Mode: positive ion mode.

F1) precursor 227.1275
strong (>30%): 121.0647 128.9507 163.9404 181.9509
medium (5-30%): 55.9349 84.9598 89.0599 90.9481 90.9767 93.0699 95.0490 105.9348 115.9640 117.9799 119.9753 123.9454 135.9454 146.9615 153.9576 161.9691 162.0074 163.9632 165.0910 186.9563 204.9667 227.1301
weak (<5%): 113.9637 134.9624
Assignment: Tentative composition C12H19O4+. The call may need more than this one scan. Some main peaks are unassigned, so the spectrum may be mixed. Retention 480 s.

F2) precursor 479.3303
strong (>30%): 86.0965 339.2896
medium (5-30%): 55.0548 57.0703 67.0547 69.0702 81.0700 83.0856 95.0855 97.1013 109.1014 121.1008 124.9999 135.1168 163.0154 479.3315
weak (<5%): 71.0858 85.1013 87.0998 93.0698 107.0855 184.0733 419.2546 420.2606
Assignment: Small ions: 135.1168 C10H15+, 121.1008 C9H13+, 109.1014 C8H13+, 97.1013 C7H13+, 95.0855 C7H11+, 86.0965 C5H12N+, 83.0856 C6H11+, 81.0700 C6H9+, 69.0702 C5H9+, 67.0547 C5H7+, 57.0703 C4H9+, 55.0548 C4H7+. Formula: undetermined. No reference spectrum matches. Retention 438 s.

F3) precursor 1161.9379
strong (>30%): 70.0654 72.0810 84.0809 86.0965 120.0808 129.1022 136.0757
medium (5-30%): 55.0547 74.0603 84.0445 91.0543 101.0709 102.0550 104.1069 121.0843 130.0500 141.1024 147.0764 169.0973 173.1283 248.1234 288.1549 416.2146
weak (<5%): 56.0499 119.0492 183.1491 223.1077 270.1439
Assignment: Small ions: 173.1283 C8H17N2O2+, 169.0973 C8H13N2O2+, 147.0764 C5H11N2O3+, 141.1024 C7H13N2O+, 136.0757 C8H10NO+, 130.0500 C5H8NO3+, 129.1022 C6H13N2O+, 120.0808 C8H10N+, 104.1069 C5H14NO+, 102.0550 C4H8NO2+, 101.0709 C4H9N2O+, 91.0543 C7H7+, 86.0965 C5H12N+, 84.0809 C5H10N+, 84.0445 C4H6NO+, 74.0603 C3H8NO+, 72.0810 C4H10N+, 70.0654 C4H8N+, 55.0547 C4H7+. Often a marker: 136.0757 (tyrosine immonium), 120.0808 (phenylalanine immonium), 84.0809 (lysine or pipecolate immonium); isomers are possible. Formula: undetermined. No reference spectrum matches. Retention 418 s.

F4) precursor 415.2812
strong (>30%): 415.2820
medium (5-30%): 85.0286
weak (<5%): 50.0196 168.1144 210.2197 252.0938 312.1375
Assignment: Tentative composition C24H40NaO4+. A better scan would help confirm this. Confidence 0.85. Retention 408 s.
Fragment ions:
m/z 85.0286 C4H5O2+
m/z 415.2820 C24H40NaO4+ (precursor)

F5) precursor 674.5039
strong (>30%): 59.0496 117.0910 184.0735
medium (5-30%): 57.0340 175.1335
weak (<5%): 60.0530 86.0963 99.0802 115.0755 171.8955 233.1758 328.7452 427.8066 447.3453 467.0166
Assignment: Small ions: 117.0910 C6H13O2+, 59.0496 C3H7O+, 57.0340 C3H5O+. Formula: undetermined. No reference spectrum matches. Retention 397 s.

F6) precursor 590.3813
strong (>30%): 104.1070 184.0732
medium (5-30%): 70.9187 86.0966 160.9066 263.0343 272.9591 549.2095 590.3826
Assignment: C30H57NO8P+; most likely C30H56NO8P as [M+H]+. No structure assigned. Class: Glycerophospholipids. Confidence 0.78. Retention 464 s.
Fragment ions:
m/z 86.0966 C5H12N+
m/z 104.1070 C5H14NO+
m/z 184.0732 C5H15NO4P+
m/z 590.3826 C30H57NO8P+ (precursor)

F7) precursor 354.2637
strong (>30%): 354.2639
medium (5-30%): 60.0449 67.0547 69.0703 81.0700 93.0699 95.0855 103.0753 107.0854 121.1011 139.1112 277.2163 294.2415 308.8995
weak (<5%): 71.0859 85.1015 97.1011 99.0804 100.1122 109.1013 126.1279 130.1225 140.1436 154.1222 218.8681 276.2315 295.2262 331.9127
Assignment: Composition C20H36NO4+; not identified further. Confidence 0.99. Retention 418 s.
Fragment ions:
m/z 60.0449 C2H6NO+
m/z 67.0547 C5H7+
m/z 69.0703 C5H9+
m/z 71.0859 C5H11+
m/z 81.0700 C6H9+
m/z 85.1015 C6H13+
m/z 93.0699 C7H9+
m/z 95.0855 C7H11+
m/z 97.1011 C7H13+
m/z 99.0804 C6H11O+
m/z 100.1122 C6H14N+
m/z 103.0753 C5H11O2+
m/z 107.0854 C8H11+
m/z 109.1013 C8H13+
m/z 121.1011 C9H13+
m/z 126.1279 C8H16N+
m/z 130.1225 C7H16NO+
m/z 139.1112 C9H15O+
m/z 140.1436 C9H18N+
m/z 154.1222 C9H16NO+
m/z 276.2315 C18H30NO+ (loss of C2H6O3)
m/z 277.2163 C18H29O2+ (loss of C2H7NO2)
m/z 294.2415 C18H32NO2+ (loss of C2H4O2)
m/z 295.2262 C18H31O3+ (loss of C2H5NO)
m/z 354.2639 C20H36NO4+ (precursor)

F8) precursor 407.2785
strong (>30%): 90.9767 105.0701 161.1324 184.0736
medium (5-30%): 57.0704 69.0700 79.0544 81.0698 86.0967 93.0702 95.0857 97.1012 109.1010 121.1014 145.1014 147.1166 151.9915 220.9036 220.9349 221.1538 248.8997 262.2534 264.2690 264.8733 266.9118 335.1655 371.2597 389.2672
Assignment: Losses from the precursor: H2O to 389.2672. Small ions: 161.1324 C12H17+, 147.1166 C11H15+, 145.1014 C11H13+, 121.1014 C9H13+, 109.1010 C8H13+, 105.0701 C8H9+, 97.1012 C7H13+, 95.0857 C7H11+, 93.0702 C7H9+, 86.0967 C5H12N+, 81.0698 C6H9+, 79.0544 C6H7+, 69.0700 C5H9+, 57.0704 C4H9+. Formula: undetermined. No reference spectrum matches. Retention 462 s.

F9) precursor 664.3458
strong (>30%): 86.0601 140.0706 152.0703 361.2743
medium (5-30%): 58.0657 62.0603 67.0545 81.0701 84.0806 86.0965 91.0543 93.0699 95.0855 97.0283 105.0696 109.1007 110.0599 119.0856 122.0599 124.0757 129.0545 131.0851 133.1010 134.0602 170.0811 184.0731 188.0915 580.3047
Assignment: C31H55NO12P+; most likely C31H54NO12P as [M+H]+. No structure assigned. Confidence 0.90. Retention 415 s.
Ranked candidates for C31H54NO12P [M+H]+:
CCCCCC=CCC=CCC=CCC=CCCCC(=O)OC(CO)COP(=O)(O)OCCNCC1(O)OCC(O)C(O)C1O (in silico), p=0.14
CCCCCC=CCC=CCC=CCC=CCCCC(=O)OCC(O)COP(=O)(O)OCCNCC1(O)OCC(O)C(O)C1O (in silico), p=0.08
not listed, p=0.78
Fragment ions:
m/z 58.0657 C3H8N+
m/z 62.0603 C2H8NO+
m/z 67.0545 C5H7+
m/z 81.0701 C6H9+
m/z 84.0806 C5H10N+
m/z 86.0601 C4H8NO+
m/z 86.0965 C5H12N+
m/z 91.0543 C7H7+
m/z 93.0699 C7H9+
m/z 95.0855 C7H11+
m/z 97.0283 C5H5O2+
m/z 105.0696 C8H9+
m/z 109.1007 C8H13+
m/z 110.0599 C6H8NO+
m/z 119.0856 C9H11+
m/z 122.0599 C7H8NO+
m/z 124.0757 C7H10NO+
m/z 129.0545 C6H9O3+
m/z 131.0851 C10H11+
m/z 133.1010 C10H13+
m/z 134.0602 C8H8NO+
m/z 140.0706 C7H10NO2+
m/z 152.0703 C8H10NO2+
m/z 170.0811 C8H12NO3+
m/z 184.0731 C5H15NO4P+
m/z 188.0915 C8H14NO4+
m/z 361.2743 C23H37O3+
m/z 580.3047 C30H47NO8P+ (loss of CH8O4)

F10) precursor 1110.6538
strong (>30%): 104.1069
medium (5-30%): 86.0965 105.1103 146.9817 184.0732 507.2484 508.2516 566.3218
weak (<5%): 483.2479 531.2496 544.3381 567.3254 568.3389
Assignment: Small ions: 104.1069 C5H14NO+, 86.0965 C5H12N+. Often a marker: 104.1069 (choline); isomers are possible. Formula: undetermined. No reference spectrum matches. Retention 426 s.

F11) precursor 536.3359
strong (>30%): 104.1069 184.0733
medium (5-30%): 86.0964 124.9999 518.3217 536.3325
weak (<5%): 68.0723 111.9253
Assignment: A weak lead: LPC 18:2;O, C26H50NO8P, [M+H]+. Confidence 0.95. Retention 351 s.
Fragment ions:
m/z 86.0964 C5H12N+
m/z 104.1069 C5H14NO+
m/z 124.9999 C2H6O4P+
m/z 184.0733 C5H15NO4P+
m/z 518.3217 C26H49NO7P+ (loss of H2O)
m/z 536.3325 C26H51NO8P+ (precursor)

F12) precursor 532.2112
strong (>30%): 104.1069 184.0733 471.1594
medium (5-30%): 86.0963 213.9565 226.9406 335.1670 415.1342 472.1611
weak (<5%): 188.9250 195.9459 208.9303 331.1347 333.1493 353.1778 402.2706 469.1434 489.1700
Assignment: Small ions: 104.1069 C5H14NO+, 86.0963 C5H12N+. Often a marker: 104.1069 (choline); isomers are possible. Formula: undetermined. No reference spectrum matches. Retention 423 s.

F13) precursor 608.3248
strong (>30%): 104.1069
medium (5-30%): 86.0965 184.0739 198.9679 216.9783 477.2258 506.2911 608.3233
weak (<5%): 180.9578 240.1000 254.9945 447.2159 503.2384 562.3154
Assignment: Small ions: 104.1069 C5H14NO+, 86.0965 C5H12N+. Often a marker: 104.1069 (choline); isomers are possible. Formula: undetermined. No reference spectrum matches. Retention 468 s.

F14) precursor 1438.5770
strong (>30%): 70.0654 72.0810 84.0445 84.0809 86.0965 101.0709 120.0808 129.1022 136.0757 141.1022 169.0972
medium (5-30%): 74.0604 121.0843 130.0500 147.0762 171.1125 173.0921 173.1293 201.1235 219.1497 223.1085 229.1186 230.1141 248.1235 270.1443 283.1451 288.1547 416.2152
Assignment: Small ions: 173.0921 C7H13N2O3+, 169.0972 C8H13N2O2+, 147.0762 C5H11N2O3+, 141.1022 C7H13N2O+, 136.0757 C8H10NO+, 130.0500 C5H8NO3+, 129.1022 C6H13N2O+, 120.0808 C8H10N+, 101.0709 C4H9N2O+, 86.0965 C5H12N+, 84.0809 C5H10N+, 84.0445 C4H6NO+, 74.0604 C3H8NO+, 72.0810 C4H10N+, 70.0654 C4H8N+. Often a marker: 136.0757 (tyrosine immonium), 120.0808 (phenylalanine immonium), 86.0965 (leucine or isoleucine immonium); isomers are possible. Formula: undetermined. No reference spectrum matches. Retention 422 s.

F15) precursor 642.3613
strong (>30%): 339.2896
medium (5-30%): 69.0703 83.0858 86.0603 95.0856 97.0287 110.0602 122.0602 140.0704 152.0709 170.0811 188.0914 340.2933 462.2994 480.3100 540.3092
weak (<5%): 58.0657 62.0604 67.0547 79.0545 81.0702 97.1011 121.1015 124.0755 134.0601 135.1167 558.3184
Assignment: Small ions: 170.0811 C8H12NO3+, 152.0709 C8H10NO2+, 140.0704 C7H10NO2+, 122.0602 C7H8NO+, 110.0602 C6H8NO+, 97.0287 C5H5O2+, 95.0856 C7H11+, 86.0603 C4H8NO+, 83.0858 C6H11+, 69.0703 C5H9+. Ranked ion formulas (unconfirmed): C36H52NO9+ (score 0.11, explains 95%). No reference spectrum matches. Retention 433 s.

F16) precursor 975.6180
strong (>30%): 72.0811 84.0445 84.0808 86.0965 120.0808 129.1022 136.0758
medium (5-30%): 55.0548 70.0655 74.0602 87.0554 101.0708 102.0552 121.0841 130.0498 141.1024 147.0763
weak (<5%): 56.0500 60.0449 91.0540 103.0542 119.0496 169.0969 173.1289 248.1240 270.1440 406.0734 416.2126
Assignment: Small ions: 147.0763 C5H11N2O3+, 141.1024 C7H13N2O+, 136.0758 C8H10NO+, 130.0498 C5H8NO3+, 129.1022 C6H13N2O+, 120.0808 C8H10N+, 102.0552 C4H8NO2+, 101.0708 C4H9N2O+, 87.0554 C3H7N2O+, 86.0965 C5H12N+, 84.0808 C5H10N+, 84.0445 C4H6NO+, 74.0602 C3H8NO+, 72.0811 C4H10N+, 70.0655 C4H8N+, 55.0548 C4H7+. Often a marker: 136.0758 (tyrosine immonium), 120.0808 (phenylalanine immonium), 86.0965 (leucine or isoleucine immonium); isomers are possible. Formula: undetermined. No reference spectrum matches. Retention 407 s.

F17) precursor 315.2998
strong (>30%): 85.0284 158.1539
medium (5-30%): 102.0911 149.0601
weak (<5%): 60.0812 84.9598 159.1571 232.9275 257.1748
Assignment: Possibly a dimer of the ion at 158.1539. Ranked ion formulas (unconfirmed): C18H39N2O2+ (score 0.75, explains 69%). If right, neutral C18H38N2O2, [M+H]+. Under C18H39N2O2+: fragment formulas: 158.1539 C9H20NO+, 102.0911 C5H12NO+, 85.0284 C4H5O2+. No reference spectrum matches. Retention 338 s.

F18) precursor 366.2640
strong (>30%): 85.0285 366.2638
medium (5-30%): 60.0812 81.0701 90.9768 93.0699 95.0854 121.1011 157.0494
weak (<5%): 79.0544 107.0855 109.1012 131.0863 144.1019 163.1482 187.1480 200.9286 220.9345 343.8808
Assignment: A weak lead: CAR 14:3, C21H35NO4, [M+H]+. Confidence 0.67. Retention 367 s.
Fragment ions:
m/z 60.0812 C3H10N+
m/z 81.0701 C6H9+
m/z 85.0285 C4H5O2+
m/z 93.0699 C7H9+
m/z 95.0854 C7H11+
m/z 121.1011 C9H13+
m/z 157.0494 C7H9O4+
m/z 366.2638 C21H36NO4+ (precursor)

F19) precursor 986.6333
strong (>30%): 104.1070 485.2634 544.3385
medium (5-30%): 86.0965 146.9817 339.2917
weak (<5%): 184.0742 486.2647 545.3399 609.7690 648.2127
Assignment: Small ions: 104.1070 C5H14NO+, 86.0965 C5H12N+. Often a marker: 104.1070 (choline); isomers are possible. Formula: undetermined. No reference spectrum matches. Retention 455 s.

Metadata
Organism or sample type: Homo sapiens
MS platform: Q Exactive
Preparation in this study: 80% ethanol extraction of NIST SRM 1950; UHPLC on Phenomenex Kinetex (1.3, 1.7, 2.6 um) and Luna (1.6 um Polar, PS) C18 columns; Thermo Q Exactive, positive mode, DDA MS2.
Method: Kinetex 1.7 um C18
Dose: dilution factor 1
Material: serum (NIST SRM 1950)
Extract: 80% ethanol
Title: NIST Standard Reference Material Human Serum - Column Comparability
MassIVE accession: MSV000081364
